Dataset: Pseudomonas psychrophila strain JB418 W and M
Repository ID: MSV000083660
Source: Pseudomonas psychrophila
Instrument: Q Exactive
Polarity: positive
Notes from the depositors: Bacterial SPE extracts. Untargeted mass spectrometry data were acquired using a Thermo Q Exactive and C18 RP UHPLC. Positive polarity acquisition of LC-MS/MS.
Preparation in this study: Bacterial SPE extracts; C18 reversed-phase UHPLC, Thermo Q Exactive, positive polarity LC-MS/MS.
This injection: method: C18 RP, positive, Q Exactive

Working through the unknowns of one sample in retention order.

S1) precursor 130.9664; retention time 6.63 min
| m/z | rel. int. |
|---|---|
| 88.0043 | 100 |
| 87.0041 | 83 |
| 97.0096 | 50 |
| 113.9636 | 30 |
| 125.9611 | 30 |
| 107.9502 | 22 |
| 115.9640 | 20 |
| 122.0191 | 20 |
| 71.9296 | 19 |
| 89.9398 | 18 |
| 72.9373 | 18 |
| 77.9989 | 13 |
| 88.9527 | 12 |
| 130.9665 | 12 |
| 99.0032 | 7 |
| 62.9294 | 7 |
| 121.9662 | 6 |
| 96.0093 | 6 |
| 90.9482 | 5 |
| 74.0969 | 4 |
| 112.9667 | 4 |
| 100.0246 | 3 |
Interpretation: Probably not a sample metabolite as such: iron adduct ion, FeC2H5NO2+. This scan alone may not settle the call.

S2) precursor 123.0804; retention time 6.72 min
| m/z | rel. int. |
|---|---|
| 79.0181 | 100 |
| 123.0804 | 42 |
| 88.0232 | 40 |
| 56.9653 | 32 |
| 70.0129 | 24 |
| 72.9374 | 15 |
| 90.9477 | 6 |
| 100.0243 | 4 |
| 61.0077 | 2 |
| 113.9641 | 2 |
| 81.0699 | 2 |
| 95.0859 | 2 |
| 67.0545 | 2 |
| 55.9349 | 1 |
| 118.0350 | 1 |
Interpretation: C8H11O+; most likely C8H10O as [M+H]+. No structure assigned.

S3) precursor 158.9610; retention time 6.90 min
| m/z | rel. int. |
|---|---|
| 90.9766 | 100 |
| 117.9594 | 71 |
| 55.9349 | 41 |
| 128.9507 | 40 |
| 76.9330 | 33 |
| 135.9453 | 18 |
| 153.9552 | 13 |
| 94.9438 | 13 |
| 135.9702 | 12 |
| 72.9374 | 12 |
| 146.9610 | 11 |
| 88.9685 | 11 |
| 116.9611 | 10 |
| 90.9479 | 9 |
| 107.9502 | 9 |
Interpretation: Reads as inorganic or metal-containing ion.

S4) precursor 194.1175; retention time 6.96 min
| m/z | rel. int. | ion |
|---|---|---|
| 194.1175 | 100 | precursor |
| 135.0440 | 68 | C8H7O2+ (loss of C3H9N) |
| 58.0657 | 19 | C3H8N+ |
| 107.0490 | 3 | C7H7O+ (loss of C4H9NO) |
| 136.0474 | 2 |  |
| 111.9683 | 2 |  |
| 148.9767 | 1 |  |
| 167.0701 | 1 |  |
| 130.9664 | 1 |  |
| 123.0794 | 1 |  |
Interpretation: Tentatively (4-carboxyphenyl)methyl-trimethylazanium, C[N+](C)(C)Cc1ccc(C(=O)O)cc1 (C11H16NO2, [M]+).
Chance of each structure for C11H16NO2 [M]+: (4-carboxyphenyl)methyl-trimethylazanium, C[N+](C)(C)Cc1ccc(C(=O)O)cc1 58%; (3-carboxyphenyl)methyl-trimethylazanium, C[N+](C)(C)Cc1cccc(C(=O)O)c1 6%; other 36%

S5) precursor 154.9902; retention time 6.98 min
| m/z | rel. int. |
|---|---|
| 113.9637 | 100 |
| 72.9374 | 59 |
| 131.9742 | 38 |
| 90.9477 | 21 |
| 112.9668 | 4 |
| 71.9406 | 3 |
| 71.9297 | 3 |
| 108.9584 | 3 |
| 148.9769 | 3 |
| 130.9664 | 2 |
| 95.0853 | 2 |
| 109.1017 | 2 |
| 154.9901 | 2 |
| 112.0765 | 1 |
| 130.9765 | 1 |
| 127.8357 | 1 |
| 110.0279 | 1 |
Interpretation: Reads as inorganic or metal-containing ion.

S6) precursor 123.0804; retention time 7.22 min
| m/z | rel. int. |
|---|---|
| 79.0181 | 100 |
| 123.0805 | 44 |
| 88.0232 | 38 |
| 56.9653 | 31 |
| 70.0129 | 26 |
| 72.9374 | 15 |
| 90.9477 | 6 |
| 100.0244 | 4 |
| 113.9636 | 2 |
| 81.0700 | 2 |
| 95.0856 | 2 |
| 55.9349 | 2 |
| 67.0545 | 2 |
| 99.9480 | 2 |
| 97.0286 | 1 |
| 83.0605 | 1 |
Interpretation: C8H11O+; most likely C8H10O as [M+H]+. No structure assigned.

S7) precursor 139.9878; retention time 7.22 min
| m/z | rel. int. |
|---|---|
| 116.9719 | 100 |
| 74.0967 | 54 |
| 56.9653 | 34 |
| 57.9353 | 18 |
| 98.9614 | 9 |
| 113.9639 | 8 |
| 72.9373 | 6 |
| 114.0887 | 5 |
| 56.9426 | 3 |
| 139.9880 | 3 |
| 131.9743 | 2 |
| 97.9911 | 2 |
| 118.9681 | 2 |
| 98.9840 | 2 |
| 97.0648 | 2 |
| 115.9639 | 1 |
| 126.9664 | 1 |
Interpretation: Reads as inorganic or metal-containing ion.

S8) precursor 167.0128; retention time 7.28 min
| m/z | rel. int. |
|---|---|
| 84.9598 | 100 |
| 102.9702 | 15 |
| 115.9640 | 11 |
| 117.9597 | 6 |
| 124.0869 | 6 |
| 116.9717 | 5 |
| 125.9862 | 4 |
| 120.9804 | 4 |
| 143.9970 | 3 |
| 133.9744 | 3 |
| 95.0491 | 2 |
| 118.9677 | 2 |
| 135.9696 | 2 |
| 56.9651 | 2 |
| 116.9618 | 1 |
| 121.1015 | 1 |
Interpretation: Reads as inorganic or metal-containing ion.

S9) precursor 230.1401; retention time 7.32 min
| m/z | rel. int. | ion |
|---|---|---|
| 230.1402 | 100 | precursor |
| 148.0870 | 13 | C8H10N3+ (loss of C4H6N2) |
| 124.0871 | 11 | C6H10N3+ |
| 103.0115 | 6 |  |
| 105.9757 | 5 |  |
| 54.9471 | 5 |  |
| 56.0028 | 4 |  |
Interpretation: The ion is C12H16N5+. This scan alone may not settle the call.

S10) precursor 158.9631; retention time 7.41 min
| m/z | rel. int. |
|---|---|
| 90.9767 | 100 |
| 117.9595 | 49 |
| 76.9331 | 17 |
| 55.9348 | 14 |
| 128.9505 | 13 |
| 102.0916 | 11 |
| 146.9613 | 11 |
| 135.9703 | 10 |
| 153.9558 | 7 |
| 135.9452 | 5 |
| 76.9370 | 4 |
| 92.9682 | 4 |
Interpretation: Reads as inorganic or metal-containing ion. This scan alone may not settle the call.

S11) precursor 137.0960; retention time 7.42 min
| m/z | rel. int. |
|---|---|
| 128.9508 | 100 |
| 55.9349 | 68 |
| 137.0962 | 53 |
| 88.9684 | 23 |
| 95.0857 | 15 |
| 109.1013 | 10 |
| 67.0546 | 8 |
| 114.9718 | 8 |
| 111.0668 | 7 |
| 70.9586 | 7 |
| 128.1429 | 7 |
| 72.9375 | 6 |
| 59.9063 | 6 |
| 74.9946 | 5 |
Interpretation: Ion formula probably C9H13O+. Some main peaks are unassigned, so the spectrum may be mixed.

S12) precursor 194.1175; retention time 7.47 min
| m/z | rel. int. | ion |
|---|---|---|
| 194.1175 | 100 | precursor |
| 135.0440 | 63 | C8H7O2+ (loss of C3H9N) |
| 58.0656 | 19 | C3H8N+ |
| 107.0490 | 2 |  |
| 136.0475 | 2 |  |
| 64.9778 | 2 |  |
| 148.9771 | 1 |  |
| 84.9595 | 1 |  |
| 59.0735 | 1 |  |
| 175.1131 | 1 |  |
| 111.9686 | 1 |  |
Interpretation: Tentatively (4-carboxyphenyl)methyl-trimethylazanium, C[N+](C)(C)Cc1ccc(C(=O)O)cc1 (C11H16NO2, [M]+).
Chance of each structure for C11H16NO2 [M]+: (4-carboxyphenyl)methyl-trimethylazanium, C[N+](C)(C)Cc1ccc(C(=O)O)cc1 58%; (3-carboxyphenyl)methyl-trimethylazanium, C[N+](C)(C)Cc1cccc(C(=O)O)c1 6%; other 36%

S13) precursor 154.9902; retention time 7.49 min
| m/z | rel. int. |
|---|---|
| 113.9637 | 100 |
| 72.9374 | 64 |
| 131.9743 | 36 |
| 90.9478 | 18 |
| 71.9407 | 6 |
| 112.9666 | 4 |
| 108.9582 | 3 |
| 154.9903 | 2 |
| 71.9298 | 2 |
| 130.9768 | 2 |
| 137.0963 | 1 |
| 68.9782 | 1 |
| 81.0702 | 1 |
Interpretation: Reads as inorganic or metal-containing ion.

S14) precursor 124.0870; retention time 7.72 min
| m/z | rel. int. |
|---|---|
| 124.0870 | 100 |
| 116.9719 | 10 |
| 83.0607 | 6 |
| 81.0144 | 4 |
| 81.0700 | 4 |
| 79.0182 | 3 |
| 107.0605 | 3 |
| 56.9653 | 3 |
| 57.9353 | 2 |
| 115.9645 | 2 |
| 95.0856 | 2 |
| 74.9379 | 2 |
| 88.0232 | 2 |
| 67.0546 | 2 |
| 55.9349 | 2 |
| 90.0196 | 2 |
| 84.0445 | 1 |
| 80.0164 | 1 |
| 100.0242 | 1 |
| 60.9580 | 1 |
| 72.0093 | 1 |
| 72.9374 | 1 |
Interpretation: The ion is C6H10N3+.

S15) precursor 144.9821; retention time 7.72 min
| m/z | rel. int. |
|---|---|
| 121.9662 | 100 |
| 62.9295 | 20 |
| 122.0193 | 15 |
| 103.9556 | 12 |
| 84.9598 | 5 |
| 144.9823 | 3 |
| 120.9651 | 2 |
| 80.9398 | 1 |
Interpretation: Reads as inorganic or metal-containing ion.
